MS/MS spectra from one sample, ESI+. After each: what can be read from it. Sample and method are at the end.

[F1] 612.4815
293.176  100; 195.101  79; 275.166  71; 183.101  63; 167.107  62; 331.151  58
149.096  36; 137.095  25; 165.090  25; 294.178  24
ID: Ion formula probably C35H66NO7+. This scan alone may not settle the call. RT = 8.7 min.
Peaks: 293.176 C17H25O4+ | 275.166 C17H23O3+ | 195.101 C11H15O3+ | 183.101 C10H15O3+ | 167.107 C10H15O2+ | 165.090 C10H13O2+ | 149.096 C10H13O+

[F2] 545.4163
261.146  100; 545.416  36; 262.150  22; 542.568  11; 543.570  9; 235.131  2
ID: Ion formula probably C32H58NaO5+. RT = 8.8 min.
Peaks: 545.416 C32H58NaO5+ (precursor) | 261.146 C14H22NaO3+

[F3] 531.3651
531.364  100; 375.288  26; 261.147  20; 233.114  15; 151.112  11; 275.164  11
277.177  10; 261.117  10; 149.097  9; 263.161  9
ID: Ion formula probably C30H52NaO6+. RT = 8.8 min.
Peaks: 531.364 C30H52NaO6+ (precursor) | 277.177 C15H26NaO3+ | 275.164 C17H23O3+ | 263.161 C14H24NaO3+ | 261.147 C14H22NaO3+ | 233.114 C12H18NaO3+ | 151.112 C10H15O+ | 149.097 C10H13O+

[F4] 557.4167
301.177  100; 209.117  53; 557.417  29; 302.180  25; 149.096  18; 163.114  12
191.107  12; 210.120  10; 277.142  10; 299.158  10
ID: Ion formula probably C35H57O5+. This scan alone may not settle the call. RT = 8.8 min

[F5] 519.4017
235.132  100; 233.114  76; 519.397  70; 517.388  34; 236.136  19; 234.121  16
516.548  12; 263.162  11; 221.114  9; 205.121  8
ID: Candidate ion formulas, none certain: C27H55N2O7+, score 0.20. RT = 8.8 min

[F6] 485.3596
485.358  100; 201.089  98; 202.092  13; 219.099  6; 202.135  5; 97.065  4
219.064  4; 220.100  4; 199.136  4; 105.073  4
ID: Ion formula probably C29H50NaO4+. Likely class: Prenol lipids. RT = 8.8 min.
Peaks: 485.358 C29H50NaO4+ (precursor) | 219.099 C11H16NaO3+ | 219.064 C10H12NaO4+ | 201.089 C11H14NaO2+ | 97.065 C6H9O+

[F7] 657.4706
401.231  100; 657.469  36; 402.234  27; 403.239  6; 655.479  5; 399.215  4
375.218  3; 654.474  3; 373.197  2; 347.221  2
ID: Ion C38H66NaO7+, likely [M+Na]+ of C38H66O7; structure open. This scan alone may not settle the call. RT = 8.9 min.
Peaks: 657.469 C38H66NaO7+ (precursor) | 401.231 C22H34NaO5+

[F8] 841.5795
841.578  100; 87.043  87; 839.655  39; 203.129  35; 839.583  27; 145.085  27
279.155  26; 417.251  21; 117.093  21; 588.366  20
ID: Fragments with one fitting formula: 87.043 C4H7O2+. RT = 8.9 min

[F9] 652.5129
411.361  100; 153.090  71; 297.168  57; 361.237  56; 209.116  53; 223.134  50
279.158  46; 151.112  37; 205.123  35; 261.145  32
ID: The ion is C38H70NO7+. Another ion of the same compound would help confirm this. RT = 9.0 min

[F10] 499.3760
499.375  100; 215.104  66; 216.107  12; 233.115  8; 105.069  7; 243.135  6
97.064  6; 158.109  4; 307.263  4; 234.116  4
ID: Ion formula probably C30H52NaO4+. RT = 9.0 min.
Possible structures for C30H52O4 [M+Na]+ (probability): Protopanaxatriol, CC(C)=CCCC(C)(O)C1CCC2(C)C1C(O)CC1C3(C)CCC(O)C(C)(C)C3C(O)CC12C (26%) | Panaxatriol, CC1(C)CCCC(C)(C2CCC3(C)C2C(O)CC2C4(C)CCC(O)C(C)(C)C4C(O)CC23C)O1 (6%) | not listed (68%)
Peaks: 499.375 C30H52NaO4+ (precursor) | 307.263 C20H35O2+ loss of C10H17NaO2 | 243.135 C14H20NaO2+ | 233.115 C12H18NaO3+ | 215.104 C12H16NaO2+ | 105.069 C8H9+ | 97.064 C6H9O+

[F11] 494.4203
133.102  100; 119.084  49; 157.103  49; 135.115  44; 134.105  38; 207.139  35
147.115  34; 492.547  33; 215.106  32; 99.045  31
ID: Ion formula probably C30H56NO4+. This scan alone may not settle the call. RT = 9.0 min

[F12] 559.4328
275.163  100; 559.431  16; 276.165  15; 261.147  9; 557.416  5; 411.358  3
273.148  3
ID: Ion formula probably C33H60NaO5+. RT = 9.0 min

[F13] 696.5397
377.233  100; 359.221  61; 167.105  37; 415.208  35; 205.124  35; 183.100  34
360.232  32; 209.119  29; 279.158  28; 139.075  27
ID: Unknown. RT = 9.0 min

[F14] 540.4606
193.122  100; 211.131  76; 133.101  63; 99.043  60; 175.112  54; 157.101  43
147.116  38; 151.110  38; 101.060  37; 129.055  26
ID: Ion formula probably C32H62NO5+. RT = 9.1 min.
Peaks: 193.122 C12H17O2+ | 175.112 C12H15O+ | 157.101 C12H13+ | 147.116 C11H15+ | 133.101 C10H13+ | 129.055 C6H9O3+ | 101.060 C5H9O2+

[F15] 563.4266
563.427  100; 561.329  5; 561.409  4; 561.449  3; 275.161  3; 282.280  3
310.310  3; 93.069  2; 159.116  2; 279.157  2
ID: Fragments with one fitting formula: 93.069 C7H9+. RT = 9.1 min

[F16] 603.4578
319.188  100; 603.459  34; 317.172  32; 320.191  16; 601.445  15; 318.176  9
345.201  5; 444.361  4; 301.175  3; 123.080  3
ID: Ion formula probably C35H64NaO6+. RT = 9.1 min.
Possible structures for C35H64O6 [M+Na]+ (probability): Longifolicin, CCCCCCCCCCCCCCC(O)C1CCC(C(O)CCC(O)CCCCCCCC2=CC(C)OC2=O)O1 (4%) | Corossoline, CCCCCCCCCCCCC(O)C1CCC(C(O)CCCCC(O)CCCCCCCC2=CC(C)OC2=O)O1 (3%) | 4-deoxyannoreticuin, CCCCCCCCCCCCC(O)C1CCC(C(O)CCCCCC(O)CCCCCCC2=CC(C)OC2=O)O1 (3%) | not listed (90%)
Peaks: 603.459 C35H64NaO6+ (precursor) | 319.188 C17H28NaO4+ | 317.172 C17H26NaO4+

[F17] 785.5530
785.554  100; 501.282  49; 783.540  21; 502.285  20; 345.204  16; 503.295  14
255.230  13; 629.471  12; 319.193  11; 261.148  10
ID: Not annotated. RT = 9.2 min

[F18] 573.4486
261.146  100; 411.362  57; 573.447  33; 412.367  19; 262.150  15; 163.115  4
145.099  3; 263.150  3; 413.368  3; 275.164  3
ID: Ion formula probably C36H61O5+. This scan alone may not settle the call. RT = 9.2 min

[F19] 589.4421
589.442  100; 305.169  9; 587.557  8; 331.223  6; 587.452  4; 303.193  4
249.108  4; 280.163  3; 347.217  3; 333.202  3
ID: Ion formula probably C36H61O6+. This scan alone may not settle the call. RT = 9.3 min

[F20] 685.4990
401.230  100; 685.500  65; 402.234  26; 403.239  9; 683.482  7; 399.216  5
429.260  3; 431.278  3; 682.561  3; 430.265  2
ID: Ion formula probably C40H70NaO7+. RT = 9.3 min.
Peaks: 685.500 C40H70NaO7+ (precursor) | 401.230 C22H34NaO5+ | 399.216 C22H32NaO5+

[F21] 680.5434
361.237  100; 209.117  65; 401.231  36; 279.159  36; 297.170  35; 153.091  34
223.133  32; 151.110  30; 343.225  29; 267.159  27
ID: Ion formula probably C40H74NO7+. RT = 9.3 min.
Peaks: 361.237 C22H33O4+ | 343.225 C22H31O3+ | 297.170 C16H25O5+ | 279.159 C16H23O4+ | 267.159 C15H23O4+ | 223.133 C13H19O3+ | 209.117 C12H17O3+ | 153.091 C9H13O2+

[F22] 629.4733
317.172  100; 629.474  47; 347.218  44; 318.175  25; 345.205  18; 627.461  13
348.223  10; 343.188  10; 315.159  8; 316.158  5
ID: Ion formula probably C37H66NaO6+. Another ion of the same compound would help confirm this. RT = 9.3 min.
Peaks: 629.474 C37H66NaO6+ (precursor) | 347.218 C19H32NaO4+ | 343.188 C19H28NaO4+ | 317.172 C17H26NaO4+

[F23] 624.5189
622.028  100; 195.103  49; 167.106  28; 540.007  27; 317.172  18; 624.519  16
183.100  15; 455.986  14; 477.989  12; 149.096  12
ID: Ion formula probably C37H70NO6+. This scan alone may not settle the call. RT = 9.4 min

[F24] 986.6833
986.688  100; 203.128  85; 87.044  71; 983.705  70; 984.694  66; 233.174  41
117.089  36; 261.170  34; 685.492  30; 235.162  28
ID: Fragments with one fitting formula: 87.044 C4H7O2+. RT = 9.6 min

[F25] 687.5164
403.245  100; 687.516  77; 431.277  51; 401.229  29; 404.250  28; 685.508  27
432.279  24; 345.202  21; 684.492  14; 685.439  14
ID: Ion formula probably C42H71O7+. This scan alone may not settle the call. RT = 9.7 min

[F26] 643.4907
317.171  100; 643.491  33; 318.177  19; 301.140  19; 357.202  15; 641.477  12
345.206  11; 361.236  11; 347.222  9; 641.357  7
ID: Ion formula probably C38H68NaO6+. Another ion of the same compound would help confirm this. RT = 9.7 min.
Peaks: 643.491 C38H68NaO6+ (precursor) | 357.202 C20H30NaO4+ | 347.222 C21H31O4+ | 317.171 C17H26NaO4+ | 301.140 C16H22NaO4+

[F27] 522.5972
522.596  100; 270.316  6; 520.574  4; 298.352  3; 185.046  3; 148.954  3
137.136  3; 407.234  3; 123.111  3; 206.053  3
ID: Ion formula probably C36H76N+. RT = 9.7 min

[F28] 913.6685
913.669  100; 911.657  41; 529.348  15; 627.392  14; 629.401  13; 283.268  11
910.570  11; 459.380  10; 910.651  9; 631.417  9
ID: Ion formula probably C50H98KO11+. Another ion of the same compound would help confirm this. RT = 9.8 min

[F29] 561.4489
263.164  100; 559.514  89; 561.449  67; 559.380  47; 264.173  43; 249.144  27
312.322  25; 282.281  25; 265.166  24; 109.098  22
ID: Ion formula probably C35H61O5+. This scan alone may not settle the call. RT = 9.8 min

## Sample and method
Source: Homo sapiens
Instrument: maXis
Preparation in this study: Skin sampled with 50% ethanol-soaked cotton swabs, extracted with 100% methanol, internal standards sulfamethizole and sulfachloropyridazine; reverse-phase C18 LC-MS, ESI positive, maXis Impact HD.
Sample: side: Right; time: lab visit; extract: methanol 100%; clinical group: transplant recipients, chronic illness; treatment: immunosuppressant therapy after organ transplant; material: face skin swab; method: reverse phase C18, ESI positive, maXis Impact HD
Data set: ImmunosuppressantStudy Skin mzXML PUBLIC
